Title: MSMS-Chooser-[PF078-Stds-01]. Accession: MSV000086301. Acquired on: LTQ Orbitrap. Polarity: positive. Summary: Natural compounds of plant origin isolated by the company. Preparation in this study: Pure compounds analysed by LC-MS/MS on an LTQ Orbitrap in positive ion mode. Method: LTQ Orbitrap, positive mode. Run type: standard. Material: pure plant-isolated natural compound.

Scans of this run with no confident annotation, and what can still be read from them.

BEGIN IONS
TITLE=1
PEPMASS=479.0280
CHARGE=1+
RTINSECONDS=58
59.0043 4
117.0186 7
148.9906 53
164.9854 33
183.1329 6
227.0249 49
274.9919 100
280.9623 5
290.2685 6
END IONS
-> Formula candidates: C15H17N2O12P2+ (score 0.08, explains 89%).

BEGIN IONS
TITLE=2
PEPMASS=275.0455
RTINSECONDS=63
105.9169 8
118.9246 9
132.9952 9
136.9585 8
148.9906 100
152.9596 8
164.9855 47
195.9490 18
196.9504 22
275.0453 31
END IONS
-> Likely inorganic or metal-containing ion.

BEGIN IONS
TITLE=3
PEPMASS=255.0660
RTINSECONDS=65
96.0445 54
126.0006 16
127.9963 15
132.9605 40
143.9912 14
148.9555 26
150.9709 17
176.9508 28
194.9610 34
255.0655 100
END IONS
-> Composition C10H16NaO4S+; not identified further. Another ion of the same compound would help confirm this. Much of the strong signal is not assigned to this ion.

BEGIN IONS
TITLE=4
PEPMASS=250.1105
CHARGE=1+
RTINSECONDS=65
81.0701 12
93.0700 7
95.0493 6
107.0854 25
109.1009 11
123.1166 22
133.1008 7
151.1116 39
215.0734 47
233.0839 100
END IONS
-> Tentatively Camphorsulfonic acid, CC1(C)C2CCC1(CS(=O)(=O)O)C(=O)C2 (C10H16O4S, [M+NH4]+). Likely class: Prenol lipids.
Peak formulas, by exact mass: 233.0839 = C10H17O4S+; 215.0734 = C10H15O3S+; 151.1116 = C10H15O+; 133.1008 = C10H13+; 123.1166 = C9H15+; 109.1009 = C8H13+; 107.0854 = C8H11+; 95.0493 = C6H7O+; 93.0700 = C7H9+; 81.0701 = C6H9+
Candidates for C10H16O4S [M+NH4]+, with the chance of each: Camphorsulfonic acid, CC1(C)C2CCC1(CS(=O)(=O)O)C(=O)C2 56%; 4,7,7-trimethyl-3-oxobicyclo[2.2.1]heptane-2-sulfonic acid, CC12CCC(C(S(=O)(=O)O)C1=O)C2(C)C 18%; 5,6,6-trimethyl-3-oxobicyclo[2.2.1]heptane-2-sulfonic acid, CC1C2CC(C(S(=O)(=O)O)C2=O)C1(C)C 4%; something else 22%

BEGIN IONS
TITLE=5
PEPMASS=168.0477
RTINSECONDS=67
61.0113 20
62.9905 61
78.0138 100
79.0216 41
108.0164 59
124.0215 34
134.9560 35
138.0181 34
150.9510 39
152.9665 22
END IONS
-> Best ion formula, uncertain: C8H10NOS+.
Peak formulas, by exact mass: 124.0215 = C6H6NS+; 79.0216 = C2H7OS+; 62.9905 = CH3OS+; 61.0113 = C2H5S+

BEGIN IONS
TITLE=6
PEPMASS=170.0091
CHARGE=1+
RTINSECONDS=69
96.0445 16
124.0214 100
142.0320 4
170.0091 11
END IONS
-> Best ion formula, uncertain: C7H8NS2+.
Peak formulas, by exact mass: 170.0091 = C7H8NS2+ (precursor); 124.0214 = C6H6NS+
Candidates for C7H7NS2 [M+H]+, with the chance of each: methyl pyridine-2-carbodithioate, CSC(=S)c1ccccn1 8%; c1ccc(C2SCS2)nc1 (in silico) 4%; something else 88%

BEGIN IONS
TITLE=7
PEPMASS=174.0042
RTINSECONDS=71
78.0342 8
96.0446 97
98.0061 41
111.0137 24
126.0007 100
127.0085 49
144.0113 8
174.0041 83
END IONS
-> Ion C6H8NOS2+, likely [M+H]+ of C6H7NOS2; structure open. Likely class: Pyridines and derivatives.
Peak formulas, by exact mass: 174.0041 = C6H8NOS2+ (precursor); 127.0085 = C5H5NOS+•; 126.0007 = C5H4NOS+; 111.0137 = C5H5NS+•; 98.0061 = C4H4NS+; 96.0446 = C5H6NO+; 78.0342 = C5H4N+
Candidates for C6H7NOS2 [M+H]+, with the chance of each: 2-(Methyldithio)pyridine-N-oxide, CSSc1cccc[n+]1[O-] 24%; 2-methylsulfanylsulfinylpyridine, CS[S+]([O-])c1ccccn1 22%; something else 54%

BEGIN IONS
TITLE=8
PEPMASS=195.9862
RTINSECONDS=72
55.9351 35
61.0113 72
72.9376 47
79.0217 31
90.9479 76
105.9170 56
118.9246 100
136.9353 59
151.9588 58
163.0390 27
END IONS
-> Composition C6H7NNaOS2+; not identified further. Another ion of the same compound would help confirm this. Much of the strong signal is not assigned to this ion.

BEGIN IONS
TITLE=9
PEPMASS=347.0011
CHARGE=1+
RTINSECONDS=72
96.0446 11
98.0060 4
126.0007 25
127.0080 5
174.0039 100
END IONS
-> Possibly a dimer of the ion at 174.0039. Formula candidates: C11H11N2O7S2+ (score 0.19, explains 83%).

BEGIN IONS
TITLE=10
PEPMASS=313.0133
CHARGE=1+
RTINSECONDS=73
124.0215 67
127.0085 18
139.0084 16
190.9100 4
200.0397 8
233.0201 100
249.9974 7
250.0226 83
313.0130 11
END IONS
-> Formula candidates: C11H9N2O7S+ (score 0.29, explains 83%).

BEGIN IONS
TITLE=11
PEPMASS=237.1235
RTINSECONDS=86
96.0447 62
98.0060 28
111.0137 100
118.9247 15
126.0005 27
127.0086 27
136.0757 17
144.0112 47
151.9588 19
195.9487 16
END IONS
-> Best ion formula, uncertain: C12H17N2O3+. Much of the strong signal is not assigned to this ion.

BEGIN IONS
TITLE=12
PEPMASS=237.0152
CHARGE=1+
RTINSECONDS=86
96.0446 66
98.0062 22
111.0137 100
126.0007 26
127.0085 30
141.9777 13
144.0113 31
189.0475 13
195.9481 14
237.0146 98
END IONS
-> Best ion formula, uncertain: C10H9N2OS2+.
Peak formulas, by exact mass: 237.0146 = C10H9N2OS2+ (precursor); 189.0475 = C10H9N2S+; 141.9777 = C5H4NS2+; 127.0085 = C5H5NOS+•; 126.0007 = C5H4NOS+; 111.0137 = C5H5NS+•; 98.0062 = C4H4NS+; 96.0446 = C5H6NO+
Candidates for C10H8N2OS2 [M+H]+, with the chance of each: 1-oxido-2-(pyridin-2-yldisulfanyl)pyridin-1-ium, [O-][n+]1ccccc1SSc1ccccn1 16%; 2-pyridin-2-ylsulfinylsulfanylpyridine, [O-][S+](Sc1ccccn1)c1ccccn1 7%; something else 77%

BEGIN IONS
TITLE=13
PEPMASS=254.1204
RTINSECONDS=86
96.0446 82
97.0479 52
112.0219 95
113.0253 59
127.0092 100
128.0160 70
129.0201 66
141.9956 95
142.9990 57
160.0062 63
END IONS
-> Formula candidates: C13H20NO2S+ (score 0.78, explains 76%). The first would be C13H19NO2S as [M+H]+. If C13H20NO2S+: assigned ions: 141.9956 C5H4NO2S+, 128.0160 C5H6NOS+, 112.0219 C5H6NS+, 96.0446 C5H6NO+.

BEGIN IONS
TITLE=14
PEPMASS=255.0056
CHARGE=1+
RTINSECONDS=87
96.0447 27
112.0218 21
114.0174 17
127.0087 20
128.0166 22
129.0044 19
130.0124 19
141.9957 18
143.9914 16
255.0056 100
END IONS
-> Fragments with one fitting formula: 96.0447 C5H6NO+.

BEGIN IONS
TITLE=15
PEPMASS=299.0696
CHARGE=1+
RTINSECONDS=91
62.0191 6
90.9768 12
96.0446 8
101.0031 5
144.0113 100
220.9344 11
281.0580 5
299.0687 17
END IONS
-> Formula candidates: C12H15N2O5S+ (score 0.57, explains 51%). The first would be C12H14N2O5S as [M+H]+. If C12H15N2O5S+: fragment formulas: 281.0580 C12H13N2O4S+, 144.0113 C5H6NO2S+, 96.0446 C5H6NO+.
